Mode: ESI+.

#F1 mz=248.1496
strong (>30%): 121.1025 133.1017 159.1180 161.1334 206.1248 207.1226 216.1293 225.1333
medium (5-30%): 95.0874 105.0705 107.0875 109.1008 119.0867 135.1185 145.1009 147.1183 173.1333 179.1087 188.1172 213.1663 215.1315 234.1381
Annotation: By mass alone: 173.1333 C13H17+, 161.1334 C12H17+, 159.1180 C12H15+, 147.1183 C11H15+, 135.1185 C10H15+, 121.1025 C9H13+, 119.0867 C9H11+. No formula scored well. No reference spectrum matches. Retention 7.1 min.

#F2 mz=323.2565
strong (>30%): 69.0721 81.0723 83.0881 93.0695 [C7H9+] 95.0867 [C7H11+] 97.1037 107.0868 [C8H11+] 109.1036 111.0810 [C7H11O+] 111.1167 [C8H15+] 121.1029 [C9H13+] 135.1172 [C10H15+] 139.1133 [C9H15O+] 149.1320 163.1492 [C12H19+] 247.2413 301.1705 321.2130 323.2597 [C18H36NaO3+ (precursor)]
medium (5-30%): 125.0962 [C8H13O+] 248.2479 265.2529
Annotation: Tentative composition C18H36NaO3+. Estimated probability 0.75. Retention 7.1 min.
Candidates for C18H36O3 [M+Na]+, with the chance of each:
  18-hydroxyoctadecanoic acid, O=C(O)CCCCCCCCCCCCCCCCCO 0.24
  10(S)-Hydroxyoctadecanoic acid, CCCCCCCCC(O)CCCCCCCCC(=O)O 0.11
  9-hydroxy-octadecanoate, CCCCCCCCCC(O)CCCCCCCC(=O)O 0.04
  11-Hydroxystearic acid, CCCCCCCC(O)CCCCCCCCCC(=O)O 0.04
  none of these 0.57

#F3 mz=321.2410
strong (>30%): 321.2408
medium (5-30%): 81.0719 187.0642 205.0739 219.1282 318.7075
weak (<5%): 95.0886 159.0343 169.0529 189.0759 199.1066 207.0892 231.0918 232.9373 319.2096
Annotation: Composition C18H34NaO3+; not identified further. Another ion of the same compound would help confirm this. Retention 7.3 min.

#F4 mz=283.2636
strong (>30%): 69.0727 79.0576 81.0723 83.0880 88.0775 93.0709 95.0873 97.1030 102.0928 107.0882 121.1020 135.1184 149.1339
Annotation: Tentative composition C18H35O2+. The call may need more than this one scan. Some main peaks are unassigned, so the spectrum may be mixed. Retention 8.5 min.

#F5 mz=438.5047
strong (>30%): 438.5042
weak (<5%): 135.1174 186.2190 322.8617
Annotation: Tentative composition C30H64N+. Retention 8.9 min.

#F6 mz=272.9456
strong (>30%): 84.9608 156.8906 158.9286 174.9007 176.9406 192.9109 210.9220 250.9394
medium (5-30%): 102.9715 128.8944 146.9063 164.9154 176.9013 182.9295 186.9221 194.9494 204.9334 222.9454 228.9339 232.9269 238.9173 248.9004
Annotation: Likely inorganic or metal-containing ion. Estimated probability 0.80. Retention 12.2 min.

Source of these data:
Source: Homo sapiens
Instrument: impact
Method: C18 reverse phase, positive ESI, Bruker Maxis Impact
Material: feces
Clinical group: type 1 diabetes
Extract: methanol-water (1:1)
Dataset: SEED Grants - - Fecal
Keywords: GNPS, SEED Grants, Metabolomics, Fecal
